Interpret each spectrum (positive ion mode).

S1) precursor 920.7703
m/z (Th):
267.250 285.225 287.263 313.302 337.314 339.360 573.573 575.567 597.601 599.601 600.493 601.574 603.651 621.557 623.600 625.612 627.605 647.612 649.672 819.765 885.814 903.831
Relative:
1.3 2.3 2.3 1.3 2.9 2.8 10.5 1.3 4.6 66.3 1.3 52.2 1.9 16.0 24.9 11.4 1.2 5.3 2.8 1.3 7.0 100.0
Tentative composition C59H102NO6+. Class: Glycerolipids. Retention 26.8 min.
Peak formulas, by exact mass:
601.574 = C44H73+
623.600 = C40H79O4+
625.612 = C40H81O4+
647.612 = C46H79O+

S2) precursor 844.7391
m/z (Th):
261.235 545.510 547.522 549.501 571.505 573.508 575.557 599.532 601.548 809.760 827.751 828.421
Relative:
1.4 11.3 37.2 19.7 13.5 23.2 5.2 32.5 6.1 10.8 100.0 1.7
Tentative composition C53H98NO6+. Retention 26.8 min.

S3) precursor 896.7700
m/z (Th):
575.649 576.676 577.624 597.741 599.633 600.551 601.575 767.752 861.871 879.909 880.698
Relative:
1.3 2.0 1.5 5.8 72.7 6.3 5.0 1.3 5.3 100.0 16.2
Tentative composition C57H102NO6+. Much of the strong signal is not assigned to this ion. Retention 26.8 min.

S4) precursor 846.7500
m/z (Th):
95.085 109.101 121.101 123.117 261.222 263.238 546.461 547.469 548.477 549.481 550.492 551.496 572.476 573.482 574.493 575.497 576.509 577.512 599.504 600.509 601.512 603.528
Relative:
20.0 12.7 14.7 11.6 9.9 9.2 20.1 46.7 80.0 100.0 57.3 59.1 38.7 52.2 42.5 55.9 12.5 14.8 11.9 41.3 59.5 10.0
Composition C53H98NO6+; not identified further. What was isolated is the M+2 isotope of that ion. Retention 26.9 min.

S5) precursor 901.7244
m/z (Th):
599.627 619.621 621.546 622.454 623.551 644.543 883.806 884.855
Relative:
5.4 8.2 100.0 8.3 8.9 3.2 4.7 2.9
Tentative composition C57H98NaO6+. Retention 26.9 min.
Peak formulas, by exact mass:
619.621 = C45H79+

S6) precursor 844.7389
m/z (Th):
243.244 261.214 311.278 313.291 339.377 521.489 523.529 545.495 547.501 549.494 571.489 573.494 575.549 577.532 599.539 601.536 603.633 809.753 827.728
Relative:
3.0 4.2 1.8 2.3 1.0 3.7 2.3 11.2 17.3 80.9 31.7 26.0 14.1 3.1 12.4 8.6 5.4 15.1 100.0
Composition C53H98NO6+; not identified further. Retention 27.0 min.

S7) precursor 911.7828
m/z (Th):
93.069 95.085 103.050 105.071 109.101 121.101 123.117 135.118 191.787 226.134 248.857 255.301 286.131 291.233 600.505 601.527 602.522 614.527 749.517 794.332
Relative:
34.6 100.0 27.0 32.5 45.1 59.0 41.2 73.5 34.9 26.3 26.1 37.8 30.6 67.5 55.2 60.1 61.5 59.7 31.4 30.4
Tentative composition C57H103N2O6+. Another ion of the same compound would help confirm this. Retention 27.1 min.
Peak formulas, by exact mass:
93.069 = C7H9+
95.085 = C7H11+
103.050 = C3H7N2O2+
105.071 = C8H9+
109.101 = C8H13+
121.101 = C9H13+
123.117 = C9H15+
135.118 = C10H15+
286.131 = C16H18N2O3+•
291.233 = C19H31O2+
614.527 = C40H70O4+•

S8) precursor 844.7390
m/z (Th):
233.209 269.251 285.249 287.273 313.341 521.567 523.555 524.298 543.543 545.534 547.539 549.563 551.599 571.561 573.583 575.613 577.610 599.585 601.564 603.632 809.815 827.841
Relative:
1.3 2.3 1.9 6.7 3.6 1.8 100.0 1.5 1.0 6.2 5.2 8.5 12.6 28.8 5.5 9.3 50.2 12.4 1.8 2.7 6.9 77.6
Tentative composition C53H98NO6+. Retention 27.1 min.

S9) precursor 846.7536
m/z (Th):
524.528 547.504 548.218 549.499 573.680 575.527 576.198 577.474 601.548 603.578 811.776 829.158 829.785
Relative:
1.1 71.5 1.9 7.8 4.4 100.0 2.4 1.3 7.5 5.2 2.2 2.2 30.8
Composition C53H100NO6+; not identified further. A better scan would help confirm this. Retention 27.2 min.

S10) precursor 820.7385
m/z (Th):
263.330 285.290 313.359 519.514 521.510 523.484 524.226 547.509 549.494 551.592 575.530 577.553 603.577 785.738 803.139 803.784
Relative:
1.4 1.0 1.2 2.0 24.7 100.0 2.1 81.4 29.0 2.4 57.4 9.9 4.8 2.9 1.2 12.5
Tentative composition C51H98NO6+. A better scan would help confirm this. Retention 27.3 min.

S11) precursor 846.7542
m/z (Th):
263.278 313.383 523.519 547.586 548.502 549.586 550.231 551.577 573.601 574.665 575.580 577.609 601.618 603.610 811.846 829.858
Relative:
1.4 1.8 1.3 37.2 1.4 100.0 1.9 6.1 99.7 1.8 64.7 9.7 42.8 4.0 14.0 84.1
Composition C53H100NO6+; not identified further. A better scan would help confirm this. Retention 27.3 min.

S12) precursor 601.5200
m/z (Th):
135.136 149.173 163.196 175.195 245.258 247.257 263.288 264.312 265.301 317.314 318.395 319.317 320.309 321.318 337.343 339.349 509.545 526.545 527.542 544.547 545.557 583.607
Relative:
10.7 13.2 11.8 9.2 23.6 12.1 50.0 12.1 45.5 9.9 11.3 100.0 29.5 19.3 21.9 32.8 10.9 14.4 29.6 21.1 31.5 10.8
Tentative composition C39H69O4+. A better scan would help confirm this. Retention 27.4 min.

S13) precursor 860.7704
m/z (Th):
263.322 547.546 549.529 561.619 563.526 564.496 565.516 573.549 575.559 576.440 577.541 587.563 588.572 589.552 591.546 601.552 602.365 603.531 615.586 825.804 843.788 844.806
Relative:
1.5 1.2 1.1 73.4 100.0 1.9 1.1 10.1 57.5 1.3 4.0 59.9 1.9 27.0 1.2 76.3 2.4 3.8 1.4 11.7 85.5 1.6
Tentative composition C54H102NO6+. Retention 27.5 min.

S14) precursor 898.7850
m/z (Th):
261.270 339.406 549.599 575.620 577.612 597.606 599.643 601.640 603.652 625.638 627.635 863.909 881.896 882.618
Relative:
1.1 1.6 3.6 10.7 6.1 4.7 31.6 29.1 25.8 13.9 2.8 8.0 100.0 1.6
Composition C57H104NO6+; not identified further. A better scan would help confirm this. Retention 27.5 min.

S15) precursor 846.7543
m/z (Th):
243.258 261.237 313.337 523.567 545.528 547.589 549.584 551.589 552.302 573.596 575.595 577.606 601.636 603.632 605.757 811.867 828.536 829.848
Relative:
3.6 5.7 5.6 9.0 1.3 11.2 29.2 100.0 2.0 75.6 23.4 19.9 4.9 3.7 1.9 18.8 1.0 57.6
Composition C53H100NO6+; not identified further. A better scan would help confirm this. Retention 27.5 min.

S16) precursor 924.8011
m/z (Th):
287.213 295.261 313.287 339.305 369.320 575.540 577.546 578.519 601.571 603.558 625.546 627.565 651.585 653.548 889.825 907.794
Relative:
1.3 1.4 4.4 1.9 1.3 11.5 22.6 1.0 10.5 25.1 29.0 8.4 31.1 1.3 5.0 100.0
Tentative composition C59H106NO6+. Retention 27.6 min.

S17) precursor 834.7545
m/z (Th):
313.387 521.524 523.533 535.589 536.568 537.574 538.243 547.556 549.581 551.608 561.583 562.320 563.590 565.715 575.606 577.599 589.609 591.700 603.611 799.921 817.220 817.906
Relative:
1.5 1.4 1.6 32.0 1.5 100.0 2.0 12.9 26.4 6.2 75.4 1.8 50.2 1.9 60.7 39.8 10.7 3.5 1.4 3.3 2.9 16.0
Composition C52H100NO6+; not identified further. A better scan would help confirm this. Retention 27.6 min.

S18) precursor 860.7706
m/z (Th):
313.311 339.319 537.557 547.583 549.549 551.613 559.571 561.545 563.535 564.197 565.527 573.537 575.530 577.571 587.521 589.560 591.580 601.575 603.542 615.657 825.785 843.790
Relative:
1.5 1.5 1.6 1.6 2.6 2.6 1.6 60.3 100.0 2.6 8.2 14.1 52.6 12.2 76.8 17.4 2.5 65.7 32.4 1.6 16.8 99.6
Tentative composition C54H102NO6+. Retention 27.6 min.

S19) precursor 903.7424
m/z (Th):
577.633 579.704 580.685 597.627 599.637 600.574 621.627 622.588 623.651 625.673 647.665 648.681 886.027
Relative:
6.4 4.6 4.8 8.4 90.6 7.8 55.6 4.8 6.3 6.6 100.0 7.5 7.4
Composition C57H100NaO6+; not identified further. A better scan would help confirm this. Retention 27.6 min.

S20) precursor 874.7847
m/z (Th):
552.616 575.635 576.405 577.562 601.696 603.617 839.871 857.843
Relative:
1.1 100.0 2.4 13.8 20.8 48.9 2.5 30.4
Tentative composition C55H104NO6+. A better scan would help confirm this. Retention 27.7 min.

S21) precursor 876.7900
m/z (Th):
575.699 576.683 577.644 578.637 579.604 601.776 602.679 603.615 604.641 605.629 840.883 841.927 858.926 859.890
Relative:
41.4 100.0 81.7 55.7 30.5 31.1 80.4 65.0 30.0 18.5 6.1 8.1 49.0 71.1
Tentative composition C55H104NO6+. What was isolated is the M+2 isotope of that ion. Retention 27.7 min.

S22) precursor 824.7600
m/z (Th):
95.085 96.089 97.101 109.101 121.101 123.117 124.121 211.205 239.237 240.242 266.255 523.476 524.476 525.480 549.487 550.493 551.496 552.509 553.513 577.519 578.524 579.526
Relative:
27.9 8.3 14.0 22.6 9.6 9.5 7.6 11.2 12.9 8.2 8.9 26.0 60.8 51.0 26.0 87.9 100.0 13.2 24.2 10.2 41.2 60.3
Tentative composition C51H100NO6+. What was isolated is the M+2 isotope of that ion. Retention 27.7 min.

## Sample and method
MS platform: LTQ Velos ETD
Sample: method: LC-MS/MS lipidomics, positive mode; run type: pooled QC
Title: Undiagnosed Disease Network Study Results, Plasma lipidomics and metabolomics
